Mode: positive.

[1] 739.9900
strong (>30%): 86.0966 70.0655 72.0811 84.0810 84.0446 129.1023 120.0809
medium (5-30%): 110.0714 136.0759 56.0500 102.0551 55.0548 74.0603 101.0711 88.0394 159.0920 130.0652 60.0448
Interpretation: Small ions: 159.0920 C10H11N2+, 136.0759 C8H10NO+, 130.0652 C9H8N+, 129.1023 C6H13N2O+, 120.0809 C8H10N+, 110.0714 C5H8N3+, 102.0551 C4H8NO2+, 101.0711 C4H9N2O+, 88.0394 C3H6NO2+, 86.0966 C5H12N+, 84.0810 C5H10N+, 84.0446 C4H6NO+, 74.0603 C3H8NO+, 72.0811 C4H10N+, 70.0655 C4H8N+, 60.0448 C2H6NO+, 56.0500 C3H6N+, 55.0548 C4H7+. Commonly read as 136.0759 (tyrosine immonium), 120.0809 (phenylalanine immonium), 110.0714 (histidine immonium), though other structures fit. Observed at 5.0 min.

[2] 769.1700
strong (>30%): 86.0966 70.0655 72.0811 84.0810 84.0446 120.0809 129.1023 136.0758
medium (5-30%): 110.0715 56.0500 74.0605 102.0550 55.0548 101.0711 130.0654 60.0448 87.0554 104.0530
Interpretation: Small ions: 136.0758 C8H10NO+, 130.0654 C9H8N+, 129.1023 C6H13N2O+, 120.0809 C8H10N+, 110.0715 C5H8N3+, 102.0550 C4H8NO2+, 101.0711 C4H9N2O+, 87.0554 C3H7N2O+, 86.0966 C5H12N+, 84.0810 C5H10N+, 84.0446 C4H6NO+, 74.0605 C3H8NO+, 72.0811 C4H10N+, 70.0655 C4H8N+, 60.0448 C2H6NO+, 56.0500 C3H6N+, 55.0548 C4H7+. Commonly read as 136.0758 (tyrosine immonium), 120.0809 (phenylalanine immonium), 110.0715 (histidine immonium), though other structures fit. Observed at 5.0 min.

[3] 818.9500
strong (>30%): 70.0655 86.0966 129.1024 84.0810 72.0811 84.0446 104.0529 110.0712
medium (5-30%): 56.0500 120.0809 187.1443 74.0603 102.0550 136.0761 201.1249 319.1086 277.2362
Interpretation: Small ions: 136.0761 C8H10NO+, 129.1024 C6H13N2O+, 120.0809 C8H10N+, 110.0712 C5H8N3+, 102.0550 C4H8NO2+, 86.0966 C5H12N+, 84.0810 C5H10N+, 84.0446 C4H6NO+, 74.0603 C3H8NO+, 72.0811 C4H10N+, 70.0655 C4H8N+, 56.0500 C3H6N+. Commonly read as 120.0809 (phenylalanine immonium), 110.0712 (histidine immonium), 86.0966 (leucine or isoleucine immonium), though other structures fit. Observed at 3.8 min.

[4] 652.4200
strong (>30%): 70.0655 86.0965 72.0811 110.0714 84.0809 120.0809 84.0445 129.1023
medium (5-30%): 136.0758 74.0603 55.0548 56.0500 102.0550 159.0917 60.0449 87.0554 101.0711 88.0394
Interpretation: Small ions: 159.0917 C10H11N2+, 136.0758 C8H10NO+, 129.1023 C6H13N2O+, 120.0809 C8H10N+, 110.0714 C5H8N3+, 102.0550 C4H8NO2+, 101.0711 C4H9N2O+, 88.0394 C3H6NO2+, 87.0554 C3H7N2O+, 86.0965 C5H12N+, 84.0809 C5H10N+, 84.0445 C4H6NO+, 74.0603 C3H8NO+, 72.0811 C4H10N+, 70.0655 C4H8N+, 60.0449 C2H6NO+, 56.0500 C3H6N+, 55.0548 C4H7+. Commonly read as 136.0758 (tyrosine immonium), 120.0809 (phenylalanine immonium), 110.0714 (histidine immonium), though other structures fit. Observed at 4.5 min.

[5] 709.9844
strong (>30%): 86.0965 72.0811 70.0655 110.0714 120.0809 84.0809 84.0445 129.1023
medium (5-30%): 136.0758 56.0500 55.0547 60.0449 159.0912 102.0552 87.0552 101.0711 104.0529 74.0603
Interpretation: Small ions: 136.0758 C8H10NO+, 129.1023 C6H13N2O+, 120.0809 C8H10N+, 110.0714 C5H8N3+, 102.0552 C4H8NO2+, 101.0711 C4H9N2O+, 87.0552 C3H7N2O+, 86.0965 C5H12N+, 84.0809 C5H10N+, 84.0445 C4H6NO+, 74.0603 C3H8NO+, 72.0811 C4H10N+, 70.0655 C4H8N+, 60.0449 C2H6NO+, 56.0500 C3H6N+, 55.0547 C4H7+. Commonly read as 136.0758 (tyrosine immonium), 120.0809 (phenylalanine immonium), 110.0714 (histidine immonium), though other structures fit. Observed at 4.7 min.

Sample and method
Sample origin: Mus musculus
Instrument: Q Exactive
Run details: method: reverse phase C18, positive ESI, Q Exactive; extract: methanol-water (1:1); material: esophagus
Project: ABX 3D Mouse Plates 1-16
